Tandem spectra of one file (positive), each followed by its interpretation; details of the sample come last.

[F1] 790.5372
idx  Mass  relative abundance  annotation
1  164.0057  0.027
2  184.0728  0.075  C5H15NO4P+
3  185.0755  0.017
4  186.0779  0.011
5  265.2565  0.007
6  605.5519  0.301  C39H73O4+
7  627.5350  0.011
8  628.6169  0.011
9  649.5159  0.107
10  731.4826  0.008
11  747.4929  0.081  C43H72O8P+ (C2H5N lost)
12  788.0381  0.040
13  790.5403  1.000  C45H77NO8P+ (precursor)
Annotation: Ion formula probably C45H77NO8P+. A better scan would help confirm this. Estimated probability 0.79. It comes off at 420 s.

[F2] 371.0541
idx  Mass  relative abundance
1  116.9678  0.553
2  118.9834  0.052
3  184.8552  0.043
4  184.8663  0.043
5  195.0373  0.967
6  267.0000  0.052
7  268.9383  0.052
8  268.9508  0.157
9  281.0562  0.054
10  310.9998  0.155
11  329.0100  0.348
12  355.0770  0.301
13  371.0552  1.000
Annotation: Reads as metal adduct ion. Estimated probability 0.78. It comes off at 431 s.

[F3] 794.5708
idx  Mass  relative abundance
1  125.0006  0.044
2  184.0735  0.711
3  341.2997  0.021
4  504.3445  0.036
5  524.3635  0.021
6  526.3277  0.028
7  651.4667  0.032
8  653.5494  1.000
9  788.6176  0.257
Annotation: The ion is C45H81NO8P+. It comes off at 435 s.

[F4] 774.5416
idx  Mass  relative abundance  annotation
1  164.0098  0.023
2  184.0739  0.270
3  185.0757  0.062
4  463.2314  0.007
5  580.5450  0.014
6  605.5392  0.007
7  633.5101  0.023
8  633.5352  0.009
9  633.5793  0.010
10  651.5298  0.008
11  731.4989  0.098  C41H73NaO7P+ (C2H5N lost)
12  731.5353  0.013  C42H77NaO6P+ (HNCO lost)
13  772.2099  0.008
14  774.5455  1.000  C43H78NNaO7P+ (precursor)
Annotation: Ion formula probably C43H78NNaO7P+. Likely class: Glycerophospholipids. A better scan would help confirm this. Estimated probability 0.76. It comes off at 437 s.

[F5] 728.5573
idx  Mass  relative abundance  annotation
1  294.3221  0.032
2  307.3025  0.017
3  312.3503  0.016
4  336.2231  0.010
5  337.2726  0.427  C21H37O3+
6  339.2890  0.050  C21H39O3+
7  365.2971  0.012
8  390.2797  0.011
9  392.2924  0.246  C20H43NO4P+
10  425.3125  0.011
11  460.2829  0.032  C23H43NO6P+
12  587.5372  0.088  C39H71O3+
13  710.5441  0.028  C41H77NO6P+ (H2O lost)
14  728.5571  1.000  C41H79NO7P+ (precursor)
Annotation: A weak lead: PE O-36:3, C41H78NO7P, [M+H]+. Estimated probability 0.52. It comes off at 440 s.

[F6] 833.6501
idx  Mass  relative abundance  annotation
1  650.5193  0.014
2  650.5845  0.139
3  774.5775  0.250  C44H82NNaO6P+ (C3H9N lost)
4  833.6506  1.000  C47H91N2NaO6P+ (precursor)
Annotation: Probably SM 42:3;O2, C47H91N2O6P, as [M+Na]+. Estimated probability 0.82. It comes off at 441 s.

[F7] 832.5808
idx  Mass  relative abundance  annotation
1  146.9814  0.006  C2H5NaO4P+
2  184.0729  0.016
3  627.5372  0.011  C41H71O4+
4  649.5175  0.106
5  773.5078  0.121  C43H75NaO8P+ (C3H9N lost)
6  829.9349  0.005
7  832.5839  1.000  C46H84NNaO8P+ (precursor)
Annotation: C46H84NNaO8P+; most likely C46H84NO8P as [M+Na]+. No structure assigned. Likely class: Glycerophospholipids. Estimated probability 0.80. It comes off at 449 s.

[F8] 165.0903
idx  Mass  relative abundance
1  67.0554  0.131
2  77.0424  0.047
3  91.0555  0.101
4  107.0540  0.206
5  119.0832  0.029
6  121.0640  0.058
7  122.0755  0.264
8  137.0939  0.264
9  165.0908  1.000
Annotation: The ion is C10H13O2+. A better scan would help confirm this. It comes off at 449 s.

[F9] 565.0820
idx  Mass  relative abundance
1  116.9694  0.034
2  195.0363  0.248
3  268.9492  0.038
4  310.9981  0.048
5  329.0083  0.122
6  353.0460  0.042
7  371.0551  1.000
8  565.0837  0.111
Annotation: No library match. Ranked ion formulas (unconfirmed): C16H27N2O16P2+ (94% of fragment height). It comes off at 450 s.

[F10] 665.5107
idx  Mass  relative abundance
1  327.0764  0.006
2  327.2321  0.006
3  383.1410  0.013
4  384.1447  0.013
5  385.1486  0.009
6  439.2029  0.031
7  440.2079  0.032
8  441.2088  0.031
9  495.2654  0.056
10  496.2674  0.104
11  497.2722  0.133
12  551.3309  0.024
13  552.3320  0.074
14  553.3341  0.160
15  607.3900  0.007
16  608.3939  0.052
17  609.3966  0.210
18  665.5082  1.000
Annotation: The ion is C41H70NaO5+. This ion alone may not settle the call. It comes off at 455 s.

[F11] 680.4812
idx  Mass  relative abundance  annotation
1  439.2032  0.058  C26H32O4P+
2  495.2654  0.234  C30H40O4P+
3  551.3280  0.266  C34H48O4P+
4  607.3909  0.358  C38H56O4P+ (C4H11N lost)
5  663.4532  1.000  C42H64O4P+ (NH3 lost)
6  680.4765  0.119  C42H67NO4P+ (precursor)
Annotation: [M+NH4]+ of C42H63O4P, probably Tris(2,4-di-tert-butylphenyl)phosphate, CC(C)(C)c1ccc(OP(=O)(Oc2ccc(C(C)(C)C)cc2C(C)(C)C)Oc2ccc(C(C)(C)C)cc2C(C)(C)C)c(C(C)(C)C)c1. Likely class: Organic phosphoric acids and derivatives. Estimated probability 0.73. It comes off at 455 s.
Chance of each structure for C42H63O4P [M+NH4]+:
- Tris(2,4-di-tert-butylphenyl)phosphate, CC(C)(C)c1ccc(OP(=O)(Oc2ccc(C(C)(C)C)cc2C(C)(C)C)Oc2ccc(C(C)(C)C)cc2C(C)(C)C)c(C(C)(C)C)c1: 0.73
- tris(3,5-ditert-butylphenyl) phosphate, CC(C)(C)c1cc(OP(=O)(Oc2cc(C(C)(C)C)cc(C(C)(C)C)c2)Oc2cc(C(C)(C)C)cc(C(C)(C)C)c2)cc(C(C)(C)C)c1: 0.04
- not listed: 0.23

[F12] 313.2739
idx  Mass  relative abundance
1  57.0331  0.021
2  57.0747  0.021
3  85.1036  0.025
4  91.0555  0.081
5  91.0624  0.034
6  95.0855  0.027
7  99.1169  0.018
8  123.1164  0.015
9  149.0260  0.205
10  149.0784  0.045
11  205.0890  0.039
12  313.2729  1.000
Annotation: Ion formula probably C19H37O3+. A better scan would help confirm this. It comes off at 457 s.

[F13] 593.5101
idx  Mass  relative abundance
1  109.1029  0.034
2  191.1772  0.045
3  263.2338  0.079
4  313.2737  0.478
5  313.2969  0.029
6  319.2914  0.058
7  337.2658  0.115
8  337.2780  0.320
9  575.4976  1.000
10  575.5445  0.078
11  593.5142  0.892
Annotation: Ion formula probably C37H69O5+. A better scan would help confirm this. It comes off at 457 s.

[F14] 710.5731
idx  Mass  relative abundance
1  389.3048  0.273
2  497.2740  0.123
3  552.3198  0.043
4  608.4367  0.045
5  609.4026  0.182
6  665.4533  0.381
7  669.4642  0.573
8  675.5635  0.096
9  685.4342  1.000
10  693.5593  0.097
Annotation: Ion formula probably C45H76NO5+. It comes off at 458 s.

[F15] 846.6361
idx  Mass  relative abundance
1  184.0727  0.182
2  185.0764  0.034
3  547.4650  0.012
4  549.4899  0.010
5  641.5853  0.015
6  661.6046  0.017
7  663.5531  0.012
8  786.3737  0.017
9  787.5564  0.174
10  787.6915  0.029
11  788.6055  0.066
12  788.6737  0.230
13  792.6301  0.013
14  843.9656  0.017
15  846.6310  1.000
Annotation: Ion formula probably C48H90NNaO7P+. This ion alone may not settle the call. It comes off at 458 s.

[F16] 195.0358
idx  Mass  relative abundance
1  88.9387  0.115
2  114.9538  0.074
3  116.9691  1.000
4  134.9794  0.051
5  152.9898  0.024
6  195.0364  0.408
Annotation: Reads as inorganic or metal-containing ion. Estimated probability 0.80. It comes off at 467 s.

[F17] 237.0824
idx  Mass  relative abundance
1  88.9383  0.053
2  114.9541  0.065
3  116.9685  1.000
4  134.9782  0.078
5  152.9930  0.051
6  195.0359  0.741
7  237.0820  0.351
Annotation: Likely calcium adduct ion: CaC8H21O3S+. Estimated probability 0.93. It comes off at 467 s.

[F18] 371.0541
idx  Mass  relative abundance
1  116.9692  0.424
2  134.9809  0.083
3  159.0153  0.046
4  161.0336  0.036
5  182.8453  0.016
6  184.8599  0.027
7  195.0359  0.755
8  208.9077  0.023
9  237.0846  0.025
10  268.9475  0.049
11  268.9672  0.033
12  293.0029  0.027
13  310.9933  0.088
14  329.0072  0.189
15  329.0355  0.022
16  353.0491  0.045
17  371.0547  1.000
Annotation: Reads as metal adduct ion. Estimated probability 0.78. It comes off at 467 s.

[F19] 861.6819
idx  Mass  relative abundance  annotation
1  184.0745  0.233
2  640.5986  0.109
3  667.5121  0.145  C36H73N2NaO5P+
4  677.5643  0.103
5  678.5576  0.083
6  678.6190  0.376
7  764.5717  0.078
8  764.5977  0.140
9  801.4772  0.069
10  801.5206  0.080
11  802.5524  0.154
12  802.6104  0.821  C46H86NNaO6P+ (C3H9N lost)
13  802.7003  0.074
14  803.6917  1.000
15  823.6648  0.738
16  823.7130  0.054
17  825.6494  0.054
18  831.6524  0.520  C48H91NNaO6P+•
Annotation: Ion formula probably C49H95N2NaO6P+. This ion alone may not settle the call. Estimated probability 0.69. It comes off at 474 s.

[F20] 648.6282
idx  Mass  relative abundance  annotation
1  121.1003  0.038
2  239.2353  0.071
3  257.2487  0.147  C16H33O2+
4  264.2661  0.622
5  264.3004  0.074
6  265.2503  0.335
7  282.2797  0.077  C18H36NO+
8  313.2724  0.932  C19H37O3+
9  336.1896  0.210
10  339.2877  1.000  C21H39O3+
11  351.2896  0.043  C22H39O3+
12  577.5144  0.566
13  577.5464  0.220
14  612.6030  0.057
15  612.6292  0.227
16  630.6188  0.854  C42H80NO2+ (H2O lost)
17  648.6253  0.670  C42H82NO3+ (precursor)
Annotation: Probably Cer 42:2;O2, C42H81NO3, as [M+H]+. Estimated probability 0.77. It comes off at 475 s.

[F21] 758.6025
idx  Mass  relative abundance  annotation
1  124.9985  0.029
2  184.0733  0.616  C5H15NO4P+
3  617.5886  1.000  C41H77O3+
Annotation: Ion formula probably C43H85NO7P+. Estimated probability 0.83. It comes off at 477 s.

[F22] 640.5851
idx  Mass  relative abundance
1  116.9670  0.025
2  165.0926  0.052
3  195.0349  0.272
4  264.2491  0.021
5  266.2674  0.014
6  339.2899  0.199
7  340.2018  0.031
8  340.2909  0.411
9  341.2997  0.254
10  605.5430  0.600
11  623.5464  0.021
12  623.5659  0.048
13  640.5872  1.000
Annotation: The ion is C39H78NO5+. A better scan would help confirm this. It comes off at 480 s.

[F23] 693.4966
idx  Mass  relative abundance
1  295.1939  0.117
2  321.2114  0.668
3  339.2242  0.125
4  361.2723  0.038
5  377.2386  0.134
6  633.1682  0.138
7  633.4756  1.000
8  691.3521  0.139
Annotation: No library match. Ranked ion formulas (unconfirmed): C37H75O7P2+ (81% of fragment height). Mass differences fit C2H4O2 to 633.4756. It comes off at 481 s.

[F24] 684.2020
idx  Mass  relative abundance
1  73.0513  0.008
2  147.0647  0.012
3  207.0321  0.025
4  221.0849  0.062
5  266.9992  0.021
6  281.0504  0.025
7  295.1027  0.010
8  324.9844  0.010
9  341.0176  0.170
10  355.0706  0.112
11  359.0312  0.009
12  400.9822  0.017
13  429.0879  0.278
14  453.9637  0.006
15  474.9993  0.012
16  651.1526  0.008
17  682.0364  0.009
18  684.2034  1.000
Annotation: Reads as siloxane background ion. Estimated probability 0.95. It comes off at 485 s.

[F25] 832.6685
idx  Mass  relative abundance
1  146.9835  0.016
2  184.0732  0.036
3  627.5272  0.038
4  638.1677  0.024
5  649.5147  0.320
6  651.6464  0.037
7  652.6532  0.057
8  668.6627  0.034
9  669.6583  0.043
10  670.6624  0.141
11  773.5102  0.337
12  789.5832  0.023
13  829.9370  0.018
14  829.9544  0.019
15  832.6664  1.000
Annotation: Ion formula probably C50H90NO8+. A better scan would help confirm this. It comes off at 486 s.

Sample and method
Study organism: Homo sapiens/Rattus norvegicus
Sample: method: QTOF positive mode
Study: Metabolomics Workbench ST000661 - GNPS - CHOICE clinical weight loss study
